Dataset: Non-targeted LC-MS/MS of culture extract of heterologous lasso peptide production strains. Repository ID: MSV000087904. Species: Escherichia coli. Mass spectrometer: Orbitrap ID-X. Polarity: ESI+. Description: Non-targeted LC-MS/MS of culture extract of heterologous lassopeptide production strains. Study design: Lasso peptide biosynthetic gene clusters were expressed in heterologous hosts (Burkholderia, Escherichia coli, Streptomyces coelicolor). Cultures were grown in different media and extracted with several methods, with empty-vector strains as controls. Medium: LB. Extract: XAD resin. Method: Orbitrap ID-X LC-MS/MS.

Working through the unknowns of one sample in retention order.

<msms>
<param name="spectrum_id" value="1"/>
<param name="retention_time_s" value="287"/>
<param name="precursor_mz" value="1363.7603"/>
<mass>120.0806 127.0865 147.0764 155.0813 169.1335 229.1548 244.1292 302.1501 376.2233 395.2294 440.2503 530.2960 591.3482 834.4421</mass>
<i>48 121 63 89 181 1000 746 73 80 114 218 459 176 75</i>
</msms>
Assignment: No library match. No formula scored well. Small ions: 169.1335 C9H17N2O+, 155.0813 C7H11N2O2+, 147.0764 C5H11N2O3+, 127.0865 C6H11N2O+.

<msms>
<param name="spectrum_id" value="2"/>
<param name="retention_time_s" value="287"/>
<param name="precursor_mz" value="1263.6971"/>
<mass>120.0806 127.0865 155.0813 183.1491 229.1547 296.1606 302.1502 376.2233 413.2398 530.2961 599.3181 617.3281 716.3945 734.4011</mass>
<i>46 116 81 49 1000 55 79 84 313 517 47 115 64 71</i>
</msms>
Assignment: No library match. No formula scored well. Small ions: 155.0813 C7H11N2O2+, 127.0865 C6H11N2O+.

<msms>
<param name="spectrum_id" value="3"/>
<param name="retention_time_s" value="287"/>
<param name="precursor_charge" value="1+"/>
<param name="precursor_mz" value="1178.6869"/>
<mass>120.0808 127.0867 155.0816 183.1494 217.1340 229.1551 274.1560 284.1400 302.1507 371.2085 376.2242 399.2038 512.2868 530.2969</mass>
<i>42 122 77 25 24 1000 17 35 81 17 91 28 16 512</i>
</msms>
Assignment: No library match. No formula scored well. Small ions: 155.0816 C7H11N2O2+, 127.0867 C6H11N2O+.

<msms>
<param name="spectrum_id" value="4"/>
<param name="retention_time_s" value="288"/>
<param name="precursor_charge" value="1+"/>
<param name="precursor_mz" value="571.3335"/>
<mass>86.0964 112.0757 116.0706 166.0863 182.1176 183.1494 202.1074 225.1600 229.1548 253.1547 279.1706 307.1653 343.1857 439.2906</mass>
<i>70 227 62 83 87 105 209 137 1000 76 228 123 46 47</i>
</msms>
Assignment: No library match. Candidate ion formulas, none certain: C27H47N4O9+, score 0.36. Small ions: 116.0706 C5H10NO2+, 112.0757 C6H10NO+, 86.0964 C5H12N+.

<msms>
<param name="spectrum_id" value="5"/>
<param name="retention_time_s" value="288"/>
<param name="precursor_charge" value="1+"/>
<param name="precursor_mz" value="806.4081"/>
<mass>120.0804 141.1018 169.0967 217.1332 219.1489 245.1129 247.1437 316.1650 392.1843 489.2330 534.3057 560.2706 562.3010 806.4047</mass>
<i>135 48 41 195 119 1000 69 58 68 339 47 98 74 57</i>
<ann>"C8H10N+" "C7H13N2O+" "C8H13N2O2+" "C13H17N2O+" "C13H19N2O+" "C10H17N2O5+" "C14H19N2O2+" "C17H22N3O3+" "" "" "" "C27H38N5O8+" "" "precursor"</ann>
</msms>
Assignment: [M+H]+ of C41H55N7O10; a weak lead is CC(NC(=O)C(NC(=O)C(N)Cc1ccccc1)C(C)C)C(=O)N1CCCC1C(=O)NC(Cc1ccccc1)C(=O)N1CCCC1C(=O)NC(CCC(=O)O)C(=O)O or something close to it. Class: Carboxylic acids and derivatives.
Possible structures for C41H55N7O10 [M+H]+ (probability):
CC(NC(=O)C(NC(=O)C(N)Cc1ccccc1)C(C)C)C(=O)N1CCCC1C(=O)NC(Cc1ccccc1)C(=O)N1CCCC1C(=O)NC(CCC(=O)O)C(=O)O 0.59
not listed 0.41

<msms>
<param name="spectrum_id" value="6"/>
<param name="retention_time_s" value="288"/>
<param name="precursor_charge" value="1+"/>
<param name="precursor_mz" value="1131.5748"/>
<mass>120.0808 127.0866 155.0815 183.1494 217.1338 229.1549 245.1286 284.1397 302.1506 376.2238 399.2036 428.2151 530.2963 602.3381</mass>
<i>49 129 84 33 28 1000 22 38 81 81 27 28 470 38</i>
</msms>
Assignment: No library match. No formula scored well. Small ions: 155.0815 C7H11N2O2+, 127.0866 C6H11N2O+.

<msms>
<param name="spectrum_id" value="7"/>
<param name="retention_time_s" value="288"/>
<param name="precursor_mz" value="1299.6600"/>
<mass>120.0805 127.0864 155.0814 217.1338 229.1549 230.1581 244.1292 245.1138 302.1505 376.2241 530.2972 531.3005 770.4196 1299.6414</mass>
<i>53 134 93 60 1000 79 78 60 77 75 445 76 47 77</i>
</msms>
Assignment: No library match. No formula scored well. Small ions: 155.0814 C7H11N2O2+, 127.0864 C6H11N2O+, 120.0805 C8H10N+.

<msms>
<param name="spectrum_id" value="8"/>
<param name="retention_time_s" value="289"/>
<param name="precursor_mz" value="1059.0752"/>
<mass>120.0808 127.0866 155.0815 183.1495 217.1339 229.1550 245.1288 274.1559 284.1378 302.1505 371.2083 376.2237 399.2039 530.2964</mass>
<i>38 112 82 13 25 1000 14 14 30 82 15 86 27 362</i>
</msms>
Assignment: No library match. No formula scored well. Small ions: 155.0815 C7H11N2O2+, 127.0866 C6H11N2O+.

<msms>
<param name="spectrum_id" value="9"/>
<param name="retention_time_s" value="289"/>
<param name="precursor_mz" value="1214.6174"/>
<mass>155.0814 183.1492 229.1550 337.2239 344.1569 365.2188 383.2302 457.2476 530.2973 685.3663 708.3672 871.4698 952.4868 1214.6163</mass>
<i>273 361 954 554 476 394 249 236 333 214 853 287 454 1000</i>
<ann>"C7H11N2O2+" "C10H19N2O+" "C11H21N2O3+" "C17H29N4O3+" "" "" "" "" "" "" "" "" "" "precursor"</ann>
</msms>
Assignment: Ion formula probably C53H88N11O21+.

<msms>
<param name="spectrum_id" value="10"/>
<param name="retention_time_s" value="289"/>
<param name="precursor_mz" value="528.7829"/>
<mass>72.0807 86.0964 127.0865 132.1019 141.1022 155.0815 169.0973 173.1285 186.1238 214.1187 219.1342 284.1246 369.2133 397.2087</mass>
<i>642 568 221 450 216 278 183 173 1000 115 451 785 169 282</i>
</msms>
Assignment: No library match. No formula scored well. Small ions: 173.1285 C8H17N2O2+, 169.0973 C8H13N2O2+, 155.0815 C7H11N2O2+, 141.1022 C7H13N2O+, 132.1019 C6H14NO2+, 127.0865 C6H11N2O+, 86.0964 C5H12N+, 72.0807 C4H10N+.

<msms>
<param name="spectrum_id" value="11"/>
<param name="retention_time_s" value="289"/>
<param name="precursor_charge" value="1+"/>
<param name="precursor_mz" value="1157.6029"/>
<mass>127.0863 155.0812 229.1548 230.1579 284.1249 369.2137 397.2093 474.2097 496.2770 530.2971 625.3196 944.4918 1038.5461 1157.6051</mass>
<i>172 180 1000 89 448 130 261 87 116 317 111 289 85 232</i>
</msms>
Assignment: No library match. No formula scored well. Small ions: 155.0812 C7H11N2O2+, 127.0863 C6H11N2O+.

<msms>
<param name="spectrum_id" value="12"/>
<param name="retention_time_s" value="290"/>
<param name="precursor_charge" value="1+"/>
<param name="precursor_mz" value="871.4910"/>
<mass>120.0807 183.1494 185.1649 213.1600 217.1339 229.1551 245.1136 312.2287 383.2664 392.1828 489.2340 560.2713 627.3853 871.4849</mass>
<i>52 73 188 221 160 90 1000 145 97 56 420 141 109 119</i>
<ann>"C8H10N+" "C10H19N2O+" "C10H21N2O+" "C11H21N2O2+" "C13H17N2O+" "C11H21N2O3+" "" "C16H30N3O3+" "" "" "" "" "" "precursor"</ann>
</msms>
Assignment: Ion formula probably C38H67N10O13+. Another ion of the same compound would help confirm this.

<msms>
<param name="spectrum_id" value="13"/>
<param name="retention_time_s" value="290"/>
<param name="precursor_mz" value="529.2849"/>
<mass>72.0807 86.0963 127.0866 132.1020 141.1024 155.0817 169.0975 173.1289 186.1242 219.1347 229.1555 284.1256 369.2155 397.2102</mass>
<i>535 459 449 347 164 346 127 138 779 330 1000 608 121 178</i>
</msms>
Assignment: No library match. No formula scored well. Small ions: 173.1289 C8H17N2O2+, 169.0975 C8H13N2O2+, 155.0817 C7H11N2O2+, 141.1024 C7H13N2O+, 132.1020 C6H14NO2+, 127.0866 C6H11N2O+, 86.0963 C5H12N+, 72.0807 C4H10N+.

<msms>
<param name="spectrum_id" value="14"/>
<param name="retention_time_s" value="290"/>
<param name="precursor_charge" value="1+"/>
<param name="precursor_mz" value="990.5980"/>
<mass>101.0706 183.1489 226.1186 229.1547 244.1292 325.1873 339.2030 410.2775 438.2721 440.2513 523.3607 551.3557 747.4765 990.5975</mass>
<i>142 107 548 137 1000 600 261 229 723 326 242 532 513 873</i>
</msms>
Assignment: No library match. No formula scored well. Small ions: 101.0706 C4H9N2O+.

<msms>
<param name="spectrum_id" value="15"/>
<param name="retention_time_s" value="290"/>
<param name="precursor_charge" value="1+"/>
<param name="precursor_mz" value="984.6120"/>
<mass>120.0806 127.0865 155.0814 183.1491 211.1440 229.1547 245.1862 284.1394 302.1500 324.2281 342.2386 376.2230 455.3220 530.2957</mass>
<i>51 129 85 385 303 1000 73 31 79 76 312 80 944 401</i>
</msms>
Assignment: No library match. No formula scored well. Small ions: 155.0814 C7H11N2O2+, 127.0865 C6H11N2O+, 120.0806 C8H10N+.
